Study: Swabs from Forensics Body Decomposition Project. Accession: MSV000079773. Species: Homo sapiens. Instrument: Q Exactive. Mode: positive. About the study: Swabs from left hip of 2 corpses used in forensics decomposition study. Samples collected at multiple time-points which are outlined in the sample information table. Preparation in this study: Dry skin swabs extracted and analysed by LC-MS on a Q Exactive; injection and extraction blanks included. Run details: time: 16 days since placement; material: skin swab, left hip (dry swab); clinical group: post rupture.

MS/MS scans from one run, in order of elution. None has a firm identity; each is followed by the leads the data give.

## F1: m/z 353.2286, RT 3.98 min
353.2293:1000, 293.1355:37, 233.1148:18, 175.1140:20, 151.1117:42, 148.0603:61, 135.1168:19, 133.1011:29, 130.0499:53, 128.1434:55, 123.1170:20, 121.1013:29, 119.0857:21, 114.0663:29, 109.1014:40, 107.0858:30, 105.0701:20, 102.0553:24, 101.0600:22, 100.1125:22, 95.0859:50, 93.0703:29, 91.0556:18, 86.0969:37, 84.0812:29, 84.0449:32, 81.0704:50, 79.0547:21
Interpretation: Low-mass fragments fit 135.1168 C10H15+, 133.1011 C10H13+, 130.0499 C5H8NO3+, 128.1434 C8H18N+, 123.1170 C9H15+, 121.1013 C9H13+, 119.0857 C9H11+, 109.1014 C8H13+, 107.0858 C8H11+, 105.0701 C8H9+, 102.0553 C4H8NO2+, 101.0600 C5H9O2+, 100.1125 C6H14N+, 95.0859 C7H11+, 93.0703 C7H9+, 86.0969 C5H12N+, 84.0812 C5H10N+, 84.0449 C4H6NO+, 81.0704 C6H9+, 79.0547 C6H7+. Often a marker: 86.0969 (leucine or isoleucine immonium), 84.0812 (lysine or pipecolate immonium), 84.0449 (glutamate or glutamine fragment); isomers are possible. No confident formula. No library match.

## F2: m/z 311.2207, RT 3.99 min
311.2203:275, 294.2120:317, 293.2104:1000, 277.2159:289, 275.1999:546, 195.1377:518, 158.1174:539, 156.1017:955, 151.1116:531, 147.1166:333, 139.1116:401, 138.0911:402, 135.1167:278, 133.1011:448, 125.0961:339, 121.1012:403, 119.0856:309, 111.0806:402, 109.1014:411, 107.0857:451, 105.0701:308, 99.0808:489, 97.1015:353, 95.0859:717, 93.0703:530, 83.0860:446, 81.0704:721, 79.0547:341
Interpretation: Mass differences fit H2O to 293.2104, 2 H2O to 275.1999. Low-mass fragments fit 147.1166 C11H15+, 135.1167 C10H15+, 133.1011 C10H13+, 121.1012 C9H13+, 119.0856 C9H11+, 109.1014 C8H13+, 107.0857 C8H11+, 105.0701 C8H9+, 99.0808 C6H11O+, 97.1015 C7H13+, 95.0859 C7H11+, 93.0703 C7H9+, 83.0860 C6H11+, 81.0704 C6H9+, 79.0547 C6H7+. No confident formula. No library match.

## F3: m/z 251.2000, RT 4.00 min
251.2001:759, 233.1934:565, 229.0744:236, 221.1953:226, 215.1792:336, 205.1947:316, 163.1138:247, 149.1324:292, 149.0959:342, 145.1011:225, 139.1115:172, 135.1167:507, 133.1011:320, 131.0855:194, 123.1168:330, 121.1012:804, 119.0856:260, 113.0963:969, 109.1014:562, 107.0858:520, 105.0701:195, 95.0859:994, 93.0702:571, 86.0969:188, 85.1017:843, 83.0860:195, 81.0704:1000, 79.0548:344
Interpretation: Mass differences fit 2 H2O to 215.1792, CH2O2 to 205.1947. Low-mass fragments fit 149.1324 C11H17+, 135.1167 C10H15+, 133.1011 C10H13+, 123.1168 C9H15+, 121.1012 C9H13+, 119.0856 C9H11+, 109.1014 C8H13+, 107.0858 C8H11+, 105.0701 C8H9+, 95.0859 C7H11+, 93.0702 C7H9+, 86.0969 C5H12N+, 85.1017 C6H13+, 83.0860 C6H11+, 81.0704 C6H9+, 79.0548 C6H7+. Often a marker: 86.0969 (leucine or isoleucine immonium); isomers are possible. No confident formula. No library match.

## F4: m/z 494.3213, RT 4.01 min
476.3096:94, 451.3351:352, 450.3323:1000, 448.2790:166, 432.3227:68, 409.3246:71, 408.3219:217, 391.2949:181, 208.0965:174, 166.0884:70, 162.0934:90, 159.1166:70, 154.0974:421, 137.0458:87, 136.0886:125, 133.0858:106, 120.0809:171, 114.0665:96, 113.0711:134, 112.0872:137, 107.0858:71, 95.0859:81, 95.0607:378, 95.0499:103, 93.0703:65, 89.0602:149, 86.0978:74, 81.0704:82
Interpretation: Mass differences fit CO2 to 450.3323, C2H6O to 448.2790, C3H2O3 to 408.3219. Formula candidates: C26H44N3O6+ (83% of fragment height). Top candidate: [M+H]+ of C26H43N3O6. Under C26H44N3O6+: fragment formulas: 450.3323 C25H44N3O4+, 448.2790 C24H38N3O5+, 432.3227 C25H42N3O3+, 408.3219 C23H42N3O3+, 391.2949 C23H39N2O3+, 208.0965 C11H14NO3+, 159.1166 C12H15+, 154.0974 C7H12N3O+, 120.0809 C8H10N+, 114.0665 C4H8N3O+, 113.0711 C5H9N2O+, 112.0872 C5H10N3+, 107.0858 C8H11+, 95.0859 C7H11+, 95.0607 C5H7N2+, 95.0499 C6H7O+, 93.0703 C7H9+, 81.0704 C6H9+. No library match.

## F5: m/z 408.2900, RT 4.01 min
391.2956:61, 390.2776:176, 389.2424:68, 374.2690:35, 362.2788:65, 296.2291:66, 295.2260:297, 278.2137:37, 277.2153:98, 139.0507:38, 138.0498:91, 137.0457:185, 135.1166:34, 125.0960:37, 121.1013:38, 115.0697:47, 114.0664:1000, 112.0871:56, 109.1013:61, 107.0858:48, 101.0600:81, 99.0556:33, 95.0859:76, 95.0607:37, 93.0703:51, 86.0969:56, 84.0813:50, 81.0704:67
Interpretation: Low-mass fragments fit 109.1013 C8H13+, 101.0600 C5H9O2+, 95.0859 C7H11+, 93.0703 C7H9+, 86.0969 C5H12N+, 81.0704 C6H9+. No confident formula. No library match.

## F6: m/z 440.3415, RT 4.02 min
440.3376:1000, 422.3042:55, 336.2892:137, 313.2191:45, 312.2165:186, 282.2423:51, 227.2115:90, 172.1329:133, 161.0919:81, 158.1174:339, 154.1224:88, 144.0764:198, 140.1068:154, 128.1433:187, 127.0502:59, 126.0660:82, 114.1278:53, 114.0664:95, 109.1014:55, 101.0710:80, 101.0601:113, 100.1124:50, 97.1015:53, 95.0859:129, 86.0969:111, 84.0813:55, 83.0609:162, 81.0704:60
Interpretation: Low-mass fragments fit 161.0919 C6H13N2O3+, 144.0764 C5H10N3O2+, 128.1433 C8H18N+, 127.0502 C5H7N2O2+, 126.0660 C5H8N3O+, 114.1278 C7H16N+, 109.1014 C8H13+, 101.0710 C4H9N2O+, 101.0601 C5H9O2+, 100.1124 C6H14N+, 97.1015 C7H13+, 95.0859 C7H11+, 86.0969 C5H12N+, 84.0813 C5H10N+, 83.0609 C4H7N2+, 81.0704 C6H9+. Often a marker: 86.0969 (leucine or isoleucine immonium), 84.0813 (lysine or pipecolate immonium); isomers are possible. No confident formula. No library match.

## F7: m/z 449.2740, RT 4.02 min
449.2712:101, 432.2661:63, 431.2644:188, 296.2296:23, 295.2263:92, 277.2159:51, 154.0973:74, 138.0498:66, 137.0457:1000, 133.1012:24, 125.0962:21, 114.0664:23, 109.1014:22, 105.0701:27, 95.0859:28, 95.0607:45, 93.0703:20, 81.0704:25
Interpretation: Mass differences fit H2O to 431.2644. Low-mass fragments fit 154.0973 C7H12N3O+. Formula candidates: C23H37N4O5+ (86% of fragment height). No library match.

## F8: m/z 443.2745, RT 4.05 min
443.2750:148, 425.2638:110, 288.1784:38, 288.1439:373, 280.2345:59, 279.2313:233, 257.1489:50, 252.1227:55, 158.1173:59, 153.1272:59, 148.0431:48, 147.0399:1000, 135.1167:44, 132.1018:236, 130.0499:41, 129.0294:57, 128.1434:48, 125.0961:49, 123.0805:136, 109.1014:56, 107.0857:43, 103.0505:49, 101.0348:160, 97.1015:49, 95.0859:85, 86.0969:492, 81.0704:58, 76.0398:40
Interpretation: Mass differences fit H2O to 425.2638. Low-mass fragments fit 109.1014 C8H13+, 101.0348 C3H5N2O2+, 95.0859 C7H11+, 86.0969 C5H12N+, 81.0704 C6H9+. Often a marker: 86.0969 (leucine or isoleucine immonium); isomers are possible. No confident formula. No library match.
